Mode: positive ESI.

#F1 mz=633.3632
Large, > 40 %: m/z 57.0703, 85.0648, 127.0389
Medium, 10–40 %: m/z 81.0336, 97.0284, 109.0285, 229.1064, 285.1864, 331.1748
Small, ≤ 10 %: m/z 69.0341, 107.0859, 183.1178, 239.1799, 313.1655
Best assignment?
Tentative composition C35H53O10+. tR 617 s.
Peaks: 331.1748 C16H27O7+ | 313.1655 C16H25O6+ | 239.1799 C18H23+ | 229.1064 C11H17O5+ | 127.0389 C6H7O3+ | 109.0285 C6H5O2+ | 97.0284 C5H5O2+ | 85.0648 C5H9O+ | 81.0336 C5H5O+ | 69.0341 C4H5O+ | 57.0703 C4H9+

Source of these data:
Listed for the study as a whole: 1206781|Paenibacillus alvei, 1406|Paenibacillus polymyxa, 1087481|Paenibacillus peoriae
Acquired on: Q Exactive
Extract: methanol-water 1:1
Method: C18 positive mode Q Exactive
Material: spent coffee grounds
Time: 2 days
Treatment: uninoculated control
Project: Paenibacillus in spent coffee grounds
Keywords: Paenibacillus, Coffee, Food
MassIVE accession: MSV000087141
